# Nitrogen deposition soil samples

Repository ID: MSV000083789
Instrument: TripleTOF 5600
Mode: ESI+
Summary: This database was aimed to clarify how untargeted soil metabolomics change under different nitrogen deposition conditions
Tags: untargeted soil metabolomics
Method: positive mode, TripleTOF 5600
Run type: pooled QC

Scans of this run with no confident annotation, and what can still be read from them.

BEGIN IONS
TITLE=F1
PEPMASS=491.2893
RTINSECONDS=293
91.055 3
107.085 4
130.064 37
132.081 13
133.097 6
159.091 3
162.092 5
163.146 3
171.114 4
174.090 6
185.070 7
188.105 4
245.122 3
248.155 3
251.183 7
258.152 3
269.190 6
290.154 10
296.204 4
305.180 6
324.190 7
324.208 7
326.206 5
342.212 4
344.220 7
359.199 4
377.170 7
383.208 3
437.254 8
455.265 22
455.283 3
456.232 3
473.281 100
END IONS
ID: Likely formula C30H38N2O4 ([M+H]+, ion C30H39N2O4+).
Fragment ions: m/z 107.085 C8H11+; m/z 130.064 C9H8N+; m/z 132.081 C9H10N+; m/z 133.097 C5H13N2O2+; m/z 162.092 C10H12NO+; m/z 171.114 C8H15N2O2+; m/z 251.183 C19H23+; m/z 269.190 C19H25O+; m/z 290.154 C20H20NO+; m/z 344.220 C21H30NO3+; m/z 473.281 C30H37N2O3+ loss of H2O

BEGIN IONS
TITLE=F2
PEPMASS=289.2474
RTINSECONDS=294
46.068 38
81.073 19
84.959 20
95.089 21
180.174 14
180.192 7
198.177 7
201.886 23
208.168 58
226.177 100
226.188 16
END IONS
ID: Ion formula C15H33N2O3+; adduct and structure open. A better scan would help confirm this.

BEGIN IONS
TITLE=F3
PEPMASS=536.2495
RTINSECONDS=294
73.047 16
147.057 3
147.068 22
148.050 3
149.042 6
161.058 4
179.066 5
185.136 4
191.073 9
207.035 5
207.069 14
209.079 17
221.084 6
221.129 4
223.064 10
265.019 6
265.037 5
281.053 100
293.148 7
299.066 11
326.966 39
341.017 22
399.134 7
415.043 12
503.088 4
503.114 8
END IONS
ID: Reads as siloxane background ion.

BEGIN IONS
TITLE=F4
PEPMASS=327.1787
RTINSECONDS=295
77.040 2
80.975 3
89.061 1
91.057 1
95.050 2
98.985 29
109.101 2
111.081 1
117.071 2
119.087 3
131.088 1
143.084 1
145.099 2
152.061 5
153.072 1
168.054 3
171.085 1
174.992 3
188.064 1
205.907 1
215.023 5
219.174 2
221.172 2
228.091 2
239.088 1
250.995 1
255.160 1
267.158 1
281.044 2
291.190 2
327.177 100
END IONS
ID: Ion formula probably C15H28NaO6+. This ion alone may not settle the call.
Fragment ions: m/z 77.040 C6H5+; m/z 95.050 C6H7O+; m/z 109.101 C8H13+; m/z 117.071 C9H9+; m/z 119.087 C9H11+; m/z 153.072 C12H9+; m/z 219.174 C13H24NaO+; m/z 267.158 C13H24NaO4+ loss of C2H4O2; m/z 327.177 precursor

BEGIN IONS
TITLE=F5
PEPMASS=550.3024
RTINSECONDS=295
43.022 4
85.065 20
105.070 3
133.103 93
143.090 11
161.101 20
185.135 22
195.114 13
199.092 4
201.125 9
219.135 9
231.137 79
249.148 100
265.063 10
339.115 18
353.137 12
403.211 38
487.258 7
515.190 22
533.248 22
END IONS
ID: Likely formula C29H40O9 ([M+NH4]+, ion C29H44NO9+).
Chance of each structure for C29H40O9 [M+NH4]+: Roridin A, CC1=CC2OC3CC4OC(=O)C=CC=CC(C(C)O)OCCC(C)C(O)C(=O)OCC2(CC1)C4(C)C31CO1 0.32; Miotoxin D, CC1=CC2OC3CC4OC(=O)C=CC=CC(C(C)O)OCC(O)C(C)CC(=O)OCC2(CC1)C4(C)C31CO1 0.08; COCC1C=CC=CC(=O)OC2CC3OC4C=C(C)CCC4(COC(=O)C(O)C(C)CCO1)C2(C)C31CO1 0.05; none of these 0.55
Fragment ions: m/z 85.065 C5H9O+; m/z 133.103 C10H13+; m/z 185.135 C14H17+; m/z 231.137 C15H19O2+; m/z 249.148 C15H21O3+; m/z 403.211 C23H31O6+

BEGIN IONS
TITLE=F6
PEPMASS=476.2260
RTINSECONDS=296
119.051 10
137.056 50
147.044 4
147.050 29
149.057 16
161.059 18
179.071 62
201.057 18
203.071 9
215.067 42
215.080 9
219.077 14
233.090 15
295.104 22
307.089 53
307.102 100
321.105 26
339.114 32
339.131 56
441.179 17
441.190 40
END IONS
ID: Ion formula probably C23H35NNaO8+. This ion alone may not settle the call.
Fragment ions: m/z 119.051 C8H7O+; m/z 137.056 C6H10NaO2+; m/z 149.057 C7H10NaO2+; m/z 179.071 C10H11O3+; m/z 201.057 C12H9O3+; m/z 203.071 C12H11O3+; m/z 215.067 C11H12NaO3+

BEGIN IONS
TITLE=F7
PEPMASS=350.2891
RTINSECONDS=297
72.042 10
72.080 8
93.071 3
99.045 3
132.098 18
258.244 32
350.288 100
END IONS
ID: Fragments with one fitting formula: 93.071 C7H9+, 72.080 C4H10N+. No formula scored well. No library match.

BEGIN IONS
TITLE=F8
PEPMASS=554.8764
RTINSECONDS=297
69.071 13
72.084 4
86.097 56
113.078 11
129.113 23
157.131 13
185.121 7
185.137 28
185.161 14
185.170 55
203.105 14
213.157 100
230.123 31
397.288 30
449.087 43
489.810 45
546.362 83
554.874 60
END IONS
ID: Fragments with one fitting formula: 86.097 C5H12N+, 69.071 C5H9+. No formula scored well. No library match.

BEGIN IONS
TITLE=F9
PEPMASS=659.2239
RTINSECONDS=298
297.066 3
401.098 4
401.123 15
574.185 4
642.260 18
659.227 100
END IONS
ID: Ion formula probably C28H44KO15+. This ion alone may not settle the call.
Fragment ions: m/z 297.066 C19H14KO+; m/z 401.098 C13H21O14+; m/z 401.123 C16H26KO9+; m/z 659.227 precursor

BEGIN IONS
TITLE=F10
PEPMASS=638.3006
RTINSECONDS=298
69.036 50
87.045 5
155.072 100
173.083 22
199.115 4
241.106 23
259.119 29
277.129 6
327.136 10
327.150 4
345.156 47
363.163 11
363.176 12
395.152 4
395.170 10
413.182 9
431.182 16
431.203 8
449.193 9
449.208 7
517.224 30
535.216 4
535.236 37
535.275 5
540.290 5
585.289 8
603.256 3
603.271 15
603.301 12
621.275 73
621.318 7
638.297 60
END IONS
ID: [M+NH4]+ of C28H44O15, probably CC(O)CC(=O)OC(C)CC(=O)OC(C)CC(=O)OC(C)CC(=O)OC(C)CC(=O)OC(C)CC(=O)OC(C)CC(=O)O. Likely class: Carboxylic acids and derivatives.
Chance of each structure for C28H44O15 [M+NH4]+: CC(O)CC(=O)OC(C)CC(=O)OC(C)CC(=O)OC(C)CC(=O)OC(C)CC(=O)OC(C)CC(=O)OC(C)CC(=O)O 0.71; none of these 0.29
Fragment ions: m/z 87.045 C4H7O2+; m/z 155.072 C8H11O3+; m/z 173.083 C8H13O4+; m/z 241.106 C12H17O5+; m/z 259.119 C12H19O6+; m/z 277.129 C12H21O7+; m/z 327.136 C23H19O2+; m/z 345.156 C16H25O8+; m/z 363.163 C16H27O9+; m/z 395.152 C16H27O11+; m/z 413.182 C20H29O9+; m/z 449.208 C20H33O11+; m/z 517.224 C24H37O12+; m/z 535.216 C27H35O11+; m/z 535.236 C24H39O13+; m/z 535.275 C25H43O12+; m/z 603.271 C28H43O14+ loss of H2O + NH3; m/z 621.275 C28H45O15+ loss of NH3; m/z 638.297 precursor

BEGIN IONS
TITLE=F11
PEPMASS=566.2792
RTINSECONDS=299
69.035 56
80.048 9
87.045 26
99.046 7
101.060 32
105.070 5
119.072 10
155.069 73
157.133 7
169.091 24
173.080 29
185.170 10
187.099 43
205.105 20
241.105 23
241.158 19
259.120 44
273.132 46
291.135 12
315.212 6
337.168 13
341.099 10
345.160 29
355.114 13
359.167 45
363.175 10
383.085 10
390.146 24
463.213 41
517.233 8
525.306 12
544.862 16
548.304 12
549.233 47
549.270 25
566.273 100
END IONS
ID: Fragments with one fitting formula: 87.045 C4H7O2+. No formula scored well. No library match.

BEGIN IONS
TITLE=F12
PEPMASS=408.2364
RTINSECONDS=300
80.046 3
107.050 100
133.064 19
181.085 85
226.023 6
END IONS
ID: Ion formula probably C22H34NO6+.
Fragment ions: m/z 107.050 C7H7O+; m/z 133.064 C9H9O+; m/z 181.085 C10H13O3+

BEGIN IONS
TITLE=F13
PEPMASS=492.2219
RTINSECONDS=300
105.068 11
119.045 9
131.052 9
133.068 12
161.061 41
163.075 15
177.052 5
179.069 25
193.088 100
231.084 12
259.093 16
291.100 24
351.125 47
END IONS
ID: Ion formula C25H34NO9+; adduct and structure open. A better scan would help confirm this.
Fragment ions: m/z 105.068 C8H9+; m/z 161.061 C10H9O2+; m/z 163.075 C10H11O2+

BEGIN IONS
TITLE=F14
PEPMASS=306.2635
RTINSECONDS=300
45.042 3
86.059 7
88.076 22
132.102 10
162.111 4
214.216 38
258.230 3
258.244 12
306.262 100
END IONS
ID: Ion formula probably C16H36NO4+.
Chance of each structure for C16H35NO4 [M+H]+: 3-[decyl(2,3-dihydroxypropyl)amino]propane-1,2-diol, CCCCCCCCCCN(CC(O)CO)CC(O)CO 0.09; CCCCCCCCCC[N+]([O-])(CCO)CCOCCO (in silico) 0.06; none of these 0.85
Fragment ions: m/z 86.059 C4H8NO+; m/z 88.076 C4H10NO+; m/z 132.102 C6H14NO2+; m/z 214.216 C13H28NO+ loss of C3H8O3; m/z 258.244 C15H32NO2+ loss of CH4O2; m/z 306.262 precursor

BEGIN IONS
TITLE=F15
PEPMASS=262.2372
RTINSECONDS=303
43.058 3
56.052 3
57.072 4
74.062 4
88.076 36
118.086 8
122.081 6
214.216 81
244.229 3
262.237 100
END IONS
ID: [M+H]+ of C14H31NO3; a weak lead is N,N-bis(2-hydroxyethyl)decan-1-amine oxide, CCCCCCCCCC[N+]([O-])(CCO)CCO or something close to it.
Chance of each structure for C14H31NO3 [M+H]+: N,N-bis(2-hydroxyethyl)decan-1-amine oxide, CCCCCCCCCC[N+]([O-])(CCO)CCO 0.63; none of these 0.37
Fragment ions: m/z 88.076 C4H10NO+; m/z 118.086 C5H12NO2+; m/z 122.081 C4H12NO3+; m/z 214.216 C13H28NO+ loss of CH4O2; m/z 262.237 precursor

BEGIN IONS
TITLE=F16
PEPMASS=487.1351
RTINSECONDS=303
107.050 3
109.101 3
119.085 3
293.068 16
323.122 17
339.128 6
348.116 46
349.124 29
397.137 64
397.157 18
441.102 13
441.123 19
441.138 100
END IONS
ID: Formula candidates: C23H23N2O10+ (score 0.08, explains 96%). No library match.
